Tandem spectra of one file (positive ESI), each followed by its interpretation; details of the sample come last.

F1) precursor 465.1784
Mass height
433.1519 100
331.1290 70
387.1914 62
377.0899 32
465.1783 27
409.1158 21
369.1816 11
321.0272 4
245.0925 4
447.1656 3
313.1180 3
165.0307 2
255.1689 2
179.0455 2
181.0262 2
Precursor loses CH4O to 433.1519, C4H8 to 409.1158. Candidate ion formulas, none certain: C21H29N4O6S+ (96% of fragment height). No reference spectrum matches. RT = 432 s

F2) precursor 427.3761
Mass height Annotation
111.0436 100 C6H7O2+
129.0542 65 C6H9O3+
101.0594 51 C5H9O2+
269.2111 7 C16H29O3+
147.0644 4 C6H11O4+
419.8952 4
382.1771 4
160.9442 4
93.9069 3
C26H51O4+; most likely C26H50O4 as [M+H]+. No structure assigned. Likely class: Fatty Acyls. Estimated probability 0.99. RT = 388 s.
Structure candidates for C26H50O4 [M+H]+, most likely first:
- 0.21 bis(8-methylnonyl) hexanedioate, CC(C)CCCCCCCOC(=O)CCCCC(=O)OCCCCCCCC(C)C
- 0.08 didecyl hexanedioate, CCCCCCCCCCOC(=O)CCCCC(=O)OCCCCCCCCCC
- 0.03 bis(5-methyl-2-propan-2-ylhexyl) hexanedioate, CC(C)CCC(COC(=O)CCCCC(=O)OCC(CCC(C)C)C(C)C)C(C)C
- 0.68 something else

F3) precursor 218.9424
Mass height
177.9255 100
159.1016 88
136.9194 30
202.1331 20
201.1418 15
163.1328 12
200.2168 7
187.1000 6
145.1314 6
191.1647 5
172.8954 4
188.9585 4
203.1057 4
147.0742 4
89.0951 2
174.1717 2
Formula: undetermined. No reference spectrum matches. RT = 214 s

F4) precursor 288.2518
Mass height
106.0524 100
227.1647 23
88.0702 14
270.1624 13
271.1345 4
Best ion formula, uncertain: C16H34NO3+. Much of the strong signal is not assigned to this ion. RT = 191 s

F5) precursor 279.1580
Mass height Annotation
149.0224 100 C8H5O3+
95.0852 26 C7H11+
151.1106 20 C10H15O+
109.1008 17 C8H13+
163.1110 13 C11H15O+
201.0460 12
235.0559 12
261.1819 12
208.0273 10
123.1155 10 C9H15+
93.0695 9 C7H9+
145.1016 9 C11H13+
94.0244 8
123.0801 8 C8H11O+
261.2214 8
193.1202 8
133.1002 7 C10H13+
170.1678 7
C16H23O4+; most likely C16H22O4 as [M+H]+. No structure assigned. Likely class: Benzene and substituted derivatives. Estimated probability 0.82. RT = 255 s

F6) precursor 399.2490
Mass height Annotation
199.0720 100 C6H16O5P+
111.0436 26 C6H7O2+
129.0540 20 C6H9O3+
143.0098 16 C2H8O5P+
101.0957 16 C6H13O+
299.1614 16 C12H28O6P+
98.9839 13 H4O4P+
101.0596 13 C5H9O2+
124.9994 6 C2H6O4P+
296.2936 4
116.0418 3
192.0314 3
143.9230 2
Likely Tri(butoxyethyl)phosphate, CCCCOCCOP(=O)(OCCOCCCC)OCCOCCCC or a close isomer (C18H39O7P, [M+H]+). Likely class: Organic phosphoric acids and derivatives. Estimated probability 0.88. RT = 264 s.
Structure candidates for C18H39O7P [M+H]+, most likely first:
- 0.45 Tri(butoxyethyl)phosphate, CCCCOCCOP(=O)(OCCOCCCC)OCCOCCCC
- 0.55 something else

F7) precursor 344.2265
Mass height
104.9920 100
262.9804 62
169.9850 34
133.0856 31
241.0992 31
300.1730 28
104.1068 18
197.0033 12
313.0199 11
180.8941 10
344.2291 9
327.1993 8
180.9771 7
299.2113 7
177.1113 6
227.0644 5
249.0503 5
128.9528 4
Composition C14H34NO8+; not identified further. Much of the strong signal is not assigned to this ion. RT = 198 s

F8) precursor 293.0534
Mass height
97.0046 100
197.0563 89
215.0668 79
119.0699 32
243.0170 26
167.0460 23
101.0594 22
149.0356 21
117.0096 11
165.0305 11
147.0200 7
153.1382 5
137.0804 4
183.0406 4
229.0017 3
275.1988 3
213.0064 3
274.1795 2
Small ions: 119.0699 C5H11O3+. Candidate ion formulas, none certain: C7H19O8P2+ (89% of fragment height). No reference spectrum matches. RT = 189 s

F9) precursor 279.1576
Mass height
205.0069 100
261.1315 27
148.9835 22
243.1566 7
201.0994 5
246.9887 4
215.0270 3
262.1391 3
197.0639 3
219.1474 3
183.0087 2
Composition C16H23O4+; not identified further. A better scan would help confirm this. Much of the strong signal is not assigned to this ion. RT = 193 s

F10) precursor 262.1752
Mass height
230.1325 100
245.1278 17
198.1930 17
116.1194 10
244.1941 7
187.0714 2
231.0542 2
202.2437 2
Best ion formula, uncertain: C11H24N3O4+. A better scan would help confirm this. Much of the strong signal is not assigned to this ion. RT = 218 s

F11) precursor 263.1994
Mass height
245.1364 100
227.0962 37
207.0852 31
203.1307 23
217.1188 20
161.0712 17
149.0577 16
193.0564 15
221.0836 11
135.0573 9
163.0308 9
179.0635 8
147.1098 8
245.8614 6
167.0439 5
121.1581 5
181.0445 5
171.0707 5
Composition C17H27O2+; not identified further. A better scan would help confirm this. Much of the strong signal is not assigned to this ion. RT = 304 s

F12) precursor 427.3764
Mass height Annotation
111.0436 100 C6H7O2+
101.0592 76 C5H9O2+
129.0538 38 C6H9O3+
164.9200 7
192.9402 5
379.7859 5
157.1629 5
233.9093 4
181.2116 4
297.2936 4
289.0879 4
298.1714 4
C26H51O4+; most likely C26H50O4 as [M+H]+. No structure assigned. Likely class: Fatty Acyls. Estimated probability 0.97. RT = 258 s.
Structure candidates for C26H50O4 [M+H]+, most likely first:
- 0.21 bis(8-methylnonyl) hexanedioate, CC(C)CCCCCCCOC(=O)CCCCC(=O)OCCCCCCCC(C)C
- 0.08 didecyl hexanedioate, CCCCCCCCCCOC(=O)CCCCC(=O)OCCCCCCCCCC
- 0.03 bis(5-methyl-2-propan-2-ylhexyl) hexanedioate, CC(C)CCC(COC(=O)CCCCC(=O)OCC(CCC(C)C)C(C)C)C(C)C
- 0.68 something else

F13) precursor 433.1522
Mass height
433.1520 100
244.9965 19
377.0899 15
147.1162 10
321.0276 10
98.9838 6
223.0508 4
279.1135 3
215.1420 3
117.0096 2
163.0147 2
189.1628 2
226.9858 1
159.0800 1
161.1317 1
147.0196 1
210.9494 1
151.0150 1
Precursor loses C4H8 to 377.0899. Small ions: 161.1317 C12H17+, 147.1162 C11H15+. Formula: undetermined. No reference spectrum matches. RT = 434 s

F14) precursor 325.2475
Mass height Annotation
273.1840 100
290.2105 54 C18H28NO2+ (loss of H2O + NH3)
255.1734 50
272.2000 44 C18H26NO+ (loss of 2 H2O + NH3)
291.1944 26
171.1484 22 C9H19N2O+
262.2153 20 C17H28NO+ (loss of CH5NO2)
154.1221 19 C9H16NO+
237.1629 16
325.2469 14 C18H33N2O3+ (precursor)
308.2213 13 C18H30NO3+ (loss of NH3)
175.1110 13 C12H15O+
245.1890 12 C17H25O+ (loss of CH8N2O2)
147.1162 12 C11H15+
178.1219 12 C11H16NO+
227.1786 11 C17H23+ (loss of CH10N2O3)
161.0957 10 C11H13O+
189.1266 9
Best ion formula, uncertain: C18H33N2O3+. A better scan would help confirm this. Estimated probability 0.71. RT = 245 s

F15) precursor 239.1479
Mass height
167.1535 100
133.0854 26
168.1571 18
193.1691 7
Composition C10H23O6+; not identified further. A better scan would help confirm this. RT = 196 s

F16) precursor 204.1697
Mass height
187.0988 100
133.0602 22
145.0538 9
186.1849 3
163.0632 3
Composition C9H22N3O2+; not identified further. A better scan would help confirm this. Much of the strong signal is not assigned to this ion. RT = 429 s

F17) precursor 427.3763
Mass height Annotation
111.0436 100 C6H7O2+
101.0593 77 C5H9O2+
129.0541 44 C6H9O3+
269.0958 7
99.0935 6
168.0551 6
420.3729 6
174.1988 5
364.8553 5
282.8666 5
247.2970 5
112.1139 5
C26H51O4+; most likely C26H50O4 as [M+H]+. No structure assigned. Estimated probability 0.97. RT = 322 s.
Structure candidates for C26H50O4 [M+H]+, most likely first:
- 0.21 bis(8-methylnonyl) hexanedioate, CC(C)CCCCCCCOC(=O)CCCCC(=O)OCCCCCCCC(C)C
- 0.08 didecyl hexanedioate, CCCCCCCCCCOC(=O)CCCCC(=O)OCCCCCCCCCC
- 0.03 bis(5-methyl-2-propan-2-ylhexyl) hexanedioate, CC(C)CCC(COC(=O)CCCCC(=O)OCC(CCC(C)C)C(C)C)C(C)C
- 0.68 something else

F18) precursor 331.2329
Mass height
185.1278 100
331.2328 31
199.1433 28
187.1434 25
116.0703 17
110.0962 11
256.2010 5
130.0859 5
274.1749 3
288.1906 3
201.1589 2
Small ions: 116.0703 C5H10NO2+, 110.0962 C7H12N+. Candidate ion formulas, none certain: C15H31N4O4+ (100% of fragment height). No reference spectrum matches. RT = 221 s

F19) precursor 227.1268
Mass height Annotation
95.0853 100 C7H11+
109.1009 94 C8H13+
121.1007 67 C9H13+
191.1780 65
135.1161 57 C10H15+ (loss of C2H4O4)
100.1117 52
209.1898 43
149.1318 42 C11H17+ (loss of CH2O4)
123.1155 39 C9H15+
209.1644 37
171.1161 33
123.0795 33 C8H11O+
107.0855 30 C8H11+
209.1537 29
125.0958 26 C8H13O+
191.1072 26
184.9926 26
163.1469 23
C12H19O4+; most likely C12H18O4 as [M+H]+. No structure assigned. Estimated probability 0.76. RT = 418 s

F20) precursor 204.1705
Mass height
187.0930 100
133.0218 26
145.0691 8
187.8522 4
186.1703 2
Composition C9H22N3O2+; not identified further. A better scan would help confirm this. Much of the strong signal is not assigned to this ion. RT = 365 s

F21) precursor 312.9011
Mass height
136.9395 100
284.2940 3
Likely inorganic or metal-containing ion. Estimated probability 0.80. RT = 211 s

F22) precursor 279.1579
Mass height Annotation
149.0226 100 C8H5O3+
109.1007 21 C8H13+
95.0853 18 C7H11+
261.2214 15
151.1109 14 C10H15O+
135.1166 14 C10H15+
163.1110 14 C11H15O+
121.1009 11 C9H13+
133.1004 10 C10H13+
201.0452 9
123.0802 8 C8H11O+
137.1317 8 C10H17+
123.1161 8 C9H15+
235.0549 7
261.1822 6
261.1372 6
99.0797 6 C6H11O+
181.2305 6
C16H23O4+; most likely C16H22O4 as [M+H]+. No structure assigned. Likely class: Benzene and substituted derivatives. Estimated probability 0.98. RT = 383 s.
Structure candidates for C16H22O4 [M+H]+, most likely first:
- 0.06 Diisobutyl phthalate, CC(C)COC(=O)c1ccccc1C(=O)OCC(C)C
- 0.06 ditert-butyl benzene-1,4-dicarboxylate, CC(C)(C)OC(=O)c1ccc(C(=O)OC(C)(C)C)cc1
- 0.05 Dibutyl phthalate, CCCCOC(=O)c1ccccc1C(=O)OCCCC
- 0.83 something else

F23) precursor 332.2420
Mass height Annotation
332.2421 100 C17H34NO5+ (precursor)
145.0489 34 C6H9O4+
256.1613 19
255.1578 14 C14H23O4+ (loss of C3H11NO)
153.1268 12 C10H17O+
146.0522 12
274.1718 12
103.0387 9 C4H7O3+
273.1674 9 C14H25O5+ (loss of C3H9N)
154.1299 8
144.1015 5 C7H14NO2+
135.1162 5 C10H15+
136.1193 3
171.1366 2 C10H19O2+
172.1413 2
291.2501 2
145.1048 2
315.1928 1
A weak lead: CAR 10:0;O, C17H33NO5, [M+H]+. Estimated probability 0.58. RT = 247 s

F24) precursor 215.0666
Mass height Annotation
97.0046 100 CH6O3P+
119.0699 26 C5H11O3+ (loss of CH5O3P)
101.0594 17 C5H9O2+
102.0004 8
137.0801 6
165.0304 6 C5H10O4P+ (loss of CH6O2)
115.0036 4
112.9995 2
Best ion formula, uncertain: C6H16O6P+. Estimated probability 0.68. RT = 193 s

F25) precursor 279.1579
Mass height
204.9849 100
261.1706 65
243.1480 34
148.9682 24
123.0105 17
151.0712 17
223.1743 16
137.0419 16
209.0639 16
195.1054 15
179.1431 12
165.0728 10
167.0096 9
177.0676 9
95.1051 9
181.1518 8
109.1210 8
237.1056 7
Composition C16H23O4+; not identified further. A better scan would help confirm this. Much of the strong signal is not assigned to this ion. RT = 450 s

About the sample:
Organism: Mus musculus
Instrument: LTQ Orbitrap Velos Pro
Study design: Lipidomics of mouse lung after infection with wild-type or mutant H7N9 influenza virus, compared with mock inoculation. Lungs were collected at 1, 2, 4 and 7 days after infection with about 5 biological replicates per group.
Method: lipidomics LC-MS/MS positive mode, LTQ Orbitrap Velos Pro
Material: lung
Time: 2 days
Project: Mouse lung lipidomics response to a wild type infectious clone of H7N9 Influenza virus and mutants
